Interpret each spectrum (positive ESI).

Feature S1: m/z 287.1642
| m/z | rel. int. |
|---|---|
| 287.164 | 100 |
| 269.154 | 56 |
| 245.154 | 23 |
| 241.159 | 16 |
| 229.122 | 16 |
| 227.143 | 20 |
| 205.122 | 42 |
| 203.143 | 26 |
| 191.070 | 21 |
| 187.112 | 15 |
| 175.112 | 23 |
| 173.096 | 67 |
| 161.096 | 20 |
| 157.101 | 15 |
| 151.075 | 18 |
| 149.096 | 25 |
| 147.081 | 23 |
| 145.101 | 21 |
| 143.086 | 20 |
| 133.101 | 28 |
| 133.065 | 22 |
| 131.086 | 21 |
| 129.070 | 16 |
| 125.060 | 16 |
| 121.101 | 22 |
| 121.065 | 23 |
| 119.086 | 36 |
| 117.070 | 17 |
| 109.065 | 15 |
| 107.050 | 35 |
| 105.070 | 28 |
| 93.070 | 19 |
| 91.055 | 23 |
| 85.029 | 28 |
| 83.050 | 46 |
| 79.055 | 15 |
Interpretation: The ion is C18H23O3+. A better scan would help confirm this. Observed at 9.3 min.
Peak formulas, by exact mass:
- 287.164 = C18H23O3+ precursor
- 269.154 = C18H21O2+ (loss of H2O)
- 229.122 = C15H17O2+ (loss of C3H6O)
- 227.143 = C16H19O+ (loss of C2H4O2)
- 205.122 = C13H17O2+ (loss of C5H6O)
- 203.143 = C14H19O+ (loss of C4H4O2)
- 191.070 = C11H11O3+ (loss of C7H12)
- 187.112 = C13H15O+
- 175.112 = C12H15O+
- 173.096 = C12H13O+
- 161.096 = C11H13O+
- 157.101 = C12H13+
- 151.075 = C9H11O2+
- 149.096 = C10H13O+
- 147.081 = C10H11O+
- 143.086 = C11H11+
- 133.065 = C9H9O+
- 131.086 = C10H11+
- 129.070 = C10H9+
- 125.060 = C7H9O2+
- 121.101 = C9H13+
- 121.065 = C8H9O+
- 119.086 = C9H11+
- 117.070 = C9H9+
- 109.065 = C7H9O+
- 107.050 = C7H7O+
- 105.070 = C8H9+
- 93.070 = C7H9+
- 91.055 = C7H7+
- 85.029 = C4H5O2+
- 83.050 = C5H7O+
- 79.055 = C6H7+

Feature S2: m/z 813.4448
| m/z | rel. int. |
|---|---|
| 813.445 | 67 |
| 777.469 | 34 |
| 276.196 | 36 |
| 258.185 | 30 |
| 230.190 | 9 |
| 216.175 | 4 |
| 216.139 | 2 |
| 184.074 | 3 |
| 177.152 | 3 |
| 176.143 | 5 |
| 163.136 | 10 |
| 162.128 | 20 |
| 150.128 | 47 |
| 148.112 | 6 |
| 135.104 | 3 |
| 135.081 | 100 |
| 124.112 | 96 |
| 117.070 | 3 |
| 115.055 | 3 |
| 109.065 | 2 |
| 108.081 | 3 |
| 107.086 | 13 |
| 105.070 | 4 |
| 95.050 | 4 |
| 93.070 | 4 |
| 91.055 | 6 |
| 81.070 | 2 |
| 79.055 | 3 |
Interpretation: Neutral losses: HCl to 777.469. Fragments with one fitting formula: 162.128 C11H16N+, 150.128 C10H16N+, 148.112 C10H14N+, 135.081 C9H11O+, 124.112 C8H14N+, 107.086 C8H11+, 91.055 C7H7+. Observed at 9.4 min.

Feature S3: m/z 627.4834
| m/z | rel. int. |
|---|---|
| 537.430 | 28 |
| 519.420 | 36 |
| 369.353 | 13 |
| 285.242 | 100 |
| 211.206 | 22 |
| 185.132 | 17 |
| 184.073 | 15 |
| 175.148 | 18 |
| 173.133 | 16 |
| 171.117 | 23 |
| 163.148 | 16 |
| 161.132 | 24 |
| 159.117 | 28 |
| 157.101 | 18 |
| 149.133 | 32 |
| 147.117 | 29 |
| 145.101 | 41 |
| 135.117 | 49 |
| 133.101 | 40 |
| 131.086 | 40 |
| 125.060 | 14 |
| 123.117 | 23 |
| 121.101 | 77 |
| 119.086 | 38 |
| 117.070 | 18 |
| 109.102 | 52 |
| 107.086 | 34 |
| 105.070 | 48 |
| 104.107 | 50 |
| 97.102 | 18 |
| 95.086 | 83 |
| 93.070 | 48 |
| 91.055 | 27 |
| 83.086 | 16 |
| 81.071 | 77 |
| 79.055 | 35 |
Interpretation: Tentative composition C36H67O8+. Observed at 9.5 min.
Peak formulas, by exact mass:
- 211.206 = C14H27O+
- 185.132 = C14H17+
- 184.073 = C9H12O4+•
- 175.148 = C13H19+
- 173.133 = C13H17+
- 171.117 = C13H15+
- 163.148 = C12H19+
- 161.132 = C12H17+
- 159.117 = C12H15+
- 157.101 = C12H13+
- 149.133 = C11H17+
- 147.117 = C11H15+
- 135.117 = C10H15+
- 131.086 = C10H11+
- 125.060 = C7H9O2+
- 123.117 = C9H15+
- 121.101 = C9H13+
- 119.086 = C9H11+
- 117.070 = C9H9+
- 109.102 = C8H13+
- 107.086 = C8H11+
- 105.070 = C8H9+
- 97.102 = C7H13+
- 95.086 = C7H11+
- 93.070 = C7H9+
- 91.055 = C7H7+
- 83.086 = C6H11+
- 81.071 = C6H9+
- 79.055 = C6H7+

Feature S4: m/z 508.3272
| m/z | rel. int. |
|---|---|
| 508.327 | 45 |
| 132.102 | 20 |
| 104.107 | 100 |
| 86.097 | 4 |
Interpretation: Likely CCC=CCC=CCC=CCC=CCC=CCC(=O)OCC(O)COC(OCC[N+](C)(C)C)C(=O)[O-] or a close isomer (C28H45NO7, [M+H]+). Observed at 9.5 min.
Peak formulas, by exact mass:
- 508.327 = C28H46NO7+ precursor
- 132.102 = C6H14NO2+
- 104.107 = C5H14NO+
Chance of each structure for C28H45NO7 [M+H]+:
- 0.71 CCC=CCC=CCC=CCC=CCC=CCC(=O)OCC(O)COC(OCC[N+](C)(C)C)C(=O)[O-]
- 0.29 none of these

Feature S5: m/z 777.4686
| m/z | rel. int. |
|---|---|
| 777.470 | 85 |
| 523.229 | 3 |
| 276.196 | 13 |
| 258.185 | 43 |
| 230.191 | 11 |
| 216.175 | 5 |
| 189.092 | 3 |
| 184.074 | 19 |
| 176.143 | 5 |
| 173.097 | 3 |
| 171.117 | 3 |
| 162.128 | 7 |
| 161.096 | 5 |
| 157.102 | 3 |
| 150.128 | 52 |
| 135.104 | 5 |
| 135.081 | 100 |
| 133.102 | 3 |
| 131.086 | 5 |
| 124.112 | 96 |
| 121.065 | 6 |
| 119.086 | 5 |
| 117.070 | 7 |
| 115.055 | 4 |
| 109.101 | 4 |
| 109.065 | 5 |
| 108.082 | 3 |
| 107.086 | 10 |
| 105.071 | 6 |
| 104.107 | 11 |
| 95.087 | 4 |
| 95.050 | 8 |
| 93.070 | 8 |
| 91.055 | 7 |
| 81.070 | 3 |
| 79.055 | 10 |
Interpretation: Fragments with one fitting formula: 150.128 C10H16N+, 135.081 C9H11O+, 124.112 C8H14N+, 121.065 C8H9O+, 117.070 C9H9+, 109.065 C7H9O+, 107.086 C8H11+, 105.071 C8H9+, 104.107 C5H14NO+, 95.050 C6H7O+, 93.070 C7H9+, 91.055 C7H7+, 79.055 C6H7+. Observed at 9.5 min.

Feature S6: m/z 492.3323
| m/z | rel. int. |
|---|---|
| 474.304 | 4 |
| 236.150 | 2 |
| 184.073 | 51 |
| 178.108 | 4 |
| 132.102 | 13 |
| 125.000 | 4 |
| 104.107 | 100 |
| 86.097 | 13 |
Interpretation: Tentative formulas, best first: C28H46NO6+ (92% of fragment height). Assuming C28H46NO6+: fragment formulas: 132.102 C6H14NO2+, 104.107 C5H14NO+, 86.097 C5H12N+. Observed at 9.5 min.

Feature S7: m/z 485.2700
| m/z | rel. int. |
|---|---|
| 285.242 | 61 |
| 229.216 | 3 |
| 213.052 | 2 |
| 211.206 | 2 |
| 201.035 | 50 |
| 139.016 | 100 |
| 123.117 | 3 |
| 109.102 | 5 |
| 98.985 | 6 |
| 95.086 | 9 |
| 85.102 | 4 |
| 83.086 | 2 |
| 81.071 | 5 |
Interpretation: Fragments with one fitting formula: 95.086 C7H11+, 81.071 C6H9+. Observed at 9.6 min.

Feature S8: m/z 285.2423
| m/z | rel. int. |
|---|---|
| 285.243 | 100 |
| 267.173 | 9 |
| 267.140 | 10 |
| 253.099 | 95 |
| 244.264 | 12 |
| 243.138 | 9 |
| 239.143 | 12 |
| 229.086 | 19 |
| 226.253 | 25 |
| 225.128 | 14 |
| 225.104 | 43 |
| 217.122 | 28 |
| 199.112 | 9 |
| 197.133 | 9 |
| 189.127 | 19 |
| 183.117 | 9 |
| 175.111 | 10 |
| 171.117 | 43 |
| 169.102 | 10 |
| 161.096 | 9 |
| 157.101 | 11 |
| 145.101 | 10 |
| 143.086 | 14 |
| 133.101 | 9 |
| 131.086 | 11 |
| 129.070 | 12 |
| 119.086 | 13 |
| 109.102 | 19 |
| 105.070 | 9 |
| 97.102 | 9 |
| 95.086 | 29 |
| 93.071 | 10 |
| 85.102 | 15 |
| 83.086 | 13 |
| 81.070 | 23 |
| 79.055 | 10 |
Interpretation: The ion is C17H33O3+. A better scan would help confirm this. Some main peaks are unassigned, so the spectrum may be mixed. Observed at 9.6 min.

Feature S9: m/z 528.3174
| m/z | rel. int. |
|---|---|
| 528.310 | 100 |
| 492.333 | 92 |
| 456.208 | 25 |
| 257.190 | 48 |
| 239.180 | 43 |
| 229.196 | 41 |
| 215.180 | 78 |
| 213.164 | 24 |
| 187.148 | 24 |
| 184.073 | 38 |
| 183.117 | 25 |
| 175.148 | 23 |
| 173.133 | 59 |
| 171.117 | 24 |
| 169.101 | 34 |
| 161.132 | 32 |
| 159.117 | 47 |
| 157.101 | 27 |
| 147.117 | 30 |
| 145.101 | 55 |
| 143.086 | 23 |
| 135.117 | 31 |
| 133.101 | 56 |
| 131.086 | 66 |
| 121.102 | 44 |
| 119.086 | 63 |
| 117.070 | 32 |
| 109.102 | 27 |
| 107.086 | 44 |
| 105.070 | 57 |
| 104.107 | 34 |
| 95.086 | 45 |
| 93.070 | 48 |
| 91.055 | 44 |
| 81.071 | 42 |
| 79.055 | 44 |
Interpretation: Fragments with one fitting formula: 173.133 C13H17+, 171.117 C13H15+, 169.101 C13H13+, 159.117 C12H15+, 157.101 C12H13+, 147.117 C11H15+, 143.086 C11H11+, 135.117 C10H15+, 131.086 C10H11+, 121.102 C9H13+, 119.086 C9H11+, 117.070 C9H9+, 109.102 C8H13+, 107.086 C8H11+, 105.070 C8H9+, 104.107 C5H14NO+, 95.086 C7H11+, 93.070 C7H9+, 91.055 C7H7+, 81.071 C6H9+, 79.055 C6H7+. Often a marker: 104.107 (choline), 91.055 (benzyl or tropylium); isomers are possible. Observed at 9.7 min.

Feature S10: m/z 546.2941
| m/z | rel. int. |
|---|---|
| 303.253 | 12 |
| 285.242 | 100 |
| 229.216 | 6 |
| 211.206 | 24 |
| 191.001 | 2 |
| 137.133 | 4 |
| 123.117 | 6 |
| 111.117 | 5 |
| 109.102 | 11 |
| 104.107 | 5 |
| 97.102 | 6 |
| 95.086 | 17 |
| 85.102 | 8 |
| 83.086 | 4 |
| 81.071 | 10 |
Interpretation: A weak lead: SQMG 14:0, C23H44O11S, [M+NH4]+. Observed at 9.7 min.
Peak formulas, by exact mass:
- 285.242 = C17H33O3+
- 229.216 = C14H29O2+
- 211.206 = C14H27O+
- 137.133 = C10H17+
- 123.117 = C9H15+
- 111.117 = C8H15+
- 109.102 = C8H13+
- 97.102 = C7H13+
- 95.086 = C7H11+
- 85.102 = C6H13+
- 81.071 = C6H9+

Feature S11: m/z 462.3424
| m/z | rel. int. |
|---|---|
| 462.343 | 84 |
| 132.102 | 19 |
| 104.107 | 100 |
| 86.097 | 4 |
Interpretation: Tentatively LDGCC 14:0, CCCCCCCCCCCCCC(=O)OCC(O)COC(OCC[N+](C)(C)C)C(=O)[O-] or a related isomer (C24H47NO7, [M+H]+). Observed at 9.8 min.
Peak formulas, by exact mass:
- 462.343 = C24H48NO7+ precursor
- 132.102 = C6H14NO2+
- 104.107 = C5H14NO+
Chance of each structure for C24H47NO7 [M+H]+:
- 0.63 LDGCC 14:0, CCCCCCCCCCCCCC(=O)OCC(O)COC(OCC[N+](C)(C)C)C(=O)[O-]
- 0.37 none of these

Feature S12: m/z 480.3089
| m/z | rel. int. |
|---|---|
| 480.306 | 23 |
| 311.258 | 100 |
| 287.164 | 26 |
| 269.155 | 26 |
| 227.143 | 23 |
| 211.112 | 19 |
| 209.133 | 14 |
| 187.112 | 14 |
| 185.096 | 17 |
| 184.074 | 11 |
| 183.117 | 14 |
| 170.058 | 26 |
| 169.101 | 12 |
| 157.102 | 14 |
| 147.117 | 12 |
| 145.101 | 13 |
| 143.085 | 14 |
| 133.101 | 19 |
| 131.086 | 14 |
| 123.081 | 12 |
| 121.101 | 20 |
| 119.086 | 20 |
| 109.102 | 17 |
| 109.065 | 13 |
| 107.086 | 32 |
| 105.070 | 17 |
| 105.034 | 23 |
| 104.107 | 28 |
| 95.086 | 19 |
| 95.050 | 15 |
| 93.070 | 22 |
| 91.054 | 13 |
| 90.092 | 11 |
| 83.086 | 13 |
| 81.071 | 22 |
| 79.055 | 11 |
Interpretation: Ion C23H47NO7P+, likely [M+H]+ of C23H46NO7P; structure open. Likely class: Glycerophospholipids. Observed at 9.9 min.
Peak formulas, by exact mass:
- 480.306 = C23H47NO7P+ precursor
- 311.258 = C19H35O3+
- 287.164 = C11H28O6P+
- 227.143 = C16H19O+
- 211.112 = C15H15O+
- 209.133 = C16H17+
- 187.112 = C13H15O+
- 185.096 = C13H13O+
- 184.074 = C5H15NO4P+
- 183.117 = C14H15+
- 170.058 = C4H13NO4P+
- 169.101 = C13H13+
- 157.102 = C12H13+
- 147.117 = C11H15+
- 143.085 = C11H11+
- 131.086 = C10H11+
- 123.081 = C8H11O+
- 121.101 = C9H13+
- 119.086 = C9H11+
- 109.102 = C8H13+
- 109.065 = C7H9O+
- 107.086 = C8H11+
- 105.070 = C8H9+
- 105.034 = C7H5O+
- 104.107 = C5H14NO+
- 95.086 = C7H11+
- 95.050 = C6H7O+
- 93.070 = C7H9+
- 91.054 = C7H7+
- 90.092 = C4H12NO+
- 83.086 = C6H11+
- 81.071 = C6H9+
- 79.055 = C6H7+
Chance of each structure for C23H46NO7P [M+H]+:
- 0.13 CCCCCCC=CCCCCCCCC(=O)OCC(O)COP(=O)(O)OCCN(C)C (in silico)
- 0.87 none of these

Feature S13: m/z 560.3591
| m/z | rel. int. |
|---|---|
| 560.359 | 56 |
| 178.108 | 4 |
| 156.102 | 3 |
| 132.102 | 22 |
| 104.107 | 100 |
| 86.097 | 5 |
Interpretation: Tentative formulas, best first: C32H50NO7+ (100% of fragment height). Assuming C32H50NO7+: peaks explained: 132.102 C6H14NO2+, 104.107 C5H14NO+, 86.097 C5H12N+. Observed at 9.9 min.

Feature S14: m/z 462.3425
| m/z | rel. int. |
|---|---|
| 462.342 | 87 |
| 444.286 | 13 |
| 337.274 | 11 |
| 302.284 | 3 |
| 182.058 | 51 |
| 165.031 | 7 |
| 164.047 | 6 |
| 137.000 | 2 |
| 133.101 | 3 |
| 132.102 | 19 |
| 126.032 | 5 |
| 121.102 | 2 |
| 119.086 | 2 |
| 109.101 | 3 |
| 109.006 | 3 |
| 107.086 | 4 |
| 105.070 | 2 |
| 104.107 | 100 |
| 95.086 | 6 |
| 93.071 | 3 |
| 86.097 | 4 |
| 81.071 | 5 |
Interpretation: Tentatively LDGCC 14:0, CCCCCCCCCCCCCC(=O)OCC(O)COC(OCC[N+](C)(C)C)C(=O)[O-] or a related isomer (C24H47NO7, [M+H]+). Observed at 9.9 min.
Peak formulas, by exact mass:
- 462.342 = C24H48NO7+ precursor
- 337.274 = C21H37O3+
- 182.058 = C9H10O4+•
- 132.102 = C6H14NO2+
- 104.107 = C5H14NO+
- 95.086 = C7H11+
- 86.097 = C5H12N+
- 81.071 = C6H9+
Chance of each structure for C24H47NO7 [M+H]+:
- 0.36 LDGCC 14:0, CCCCCCCCCCCCCC(=O)OCC(O)COC(OCC[N+](C)(C)C)C(=O)[O-]
- 0.64 none of these

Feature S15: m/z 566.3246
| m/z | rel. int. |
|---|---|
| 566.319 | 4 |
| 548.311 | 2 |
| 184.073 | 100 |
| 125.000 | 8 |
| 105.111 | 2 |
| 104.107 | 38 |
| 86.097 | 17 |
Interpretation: A weak lead: PC 22:5, C30H50NO8P, [M+H-H2O]+. Observed at 10.0 min.
Peak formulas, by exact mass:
- 184.073 = C5H15NO4P+
- 125.000 = C2H6O4P+
- 104.107 = C5H14NO+
- 86.097 = C5H12N+

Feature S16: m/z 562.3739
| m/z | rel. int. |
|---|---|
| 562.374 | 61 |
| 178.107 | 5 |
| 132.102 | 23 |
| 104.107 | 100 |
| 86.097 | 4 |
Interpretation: Tentatively LDGCC 22:6, CCC=CCC=CCC=CCC=CCC=CCC=CCCC(=O)OCC(O)COC(OCC[N+](C)(C)C)C(=O)[O-] or a related isomer (C32H51NO7, [M+H]+). Likely class: Glycerolipids. Observed at 10.0 min.
Peak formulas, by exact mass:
- 562.374 = C32H52NO7+ precursor
- 178.107 = C7H16NO4+
- 132.102 = C6H14NO2+
- 104.107 = C5H14NO+
- 86.097 = C5H12N+
Chance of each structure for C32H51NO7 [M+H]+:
- 0.66 LDGCC 22:6, CCC=CCC=CCC=CCC=CCC=CCC=CCCC(=O)OCC(O)COC(OCC[N+](C)(C)C)C(=O)[O-]
- 0.03 CCC=CCC=CCC=CCC=CCC=CCC=CCCC(=O)OC(CO)COC(OCC[N+](C)(C)C)C(=O)[O-] (in silico)
- 0.31 none of these

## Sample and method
Source given for the study: environmental samples
Instrument: Q Exactive
Preparation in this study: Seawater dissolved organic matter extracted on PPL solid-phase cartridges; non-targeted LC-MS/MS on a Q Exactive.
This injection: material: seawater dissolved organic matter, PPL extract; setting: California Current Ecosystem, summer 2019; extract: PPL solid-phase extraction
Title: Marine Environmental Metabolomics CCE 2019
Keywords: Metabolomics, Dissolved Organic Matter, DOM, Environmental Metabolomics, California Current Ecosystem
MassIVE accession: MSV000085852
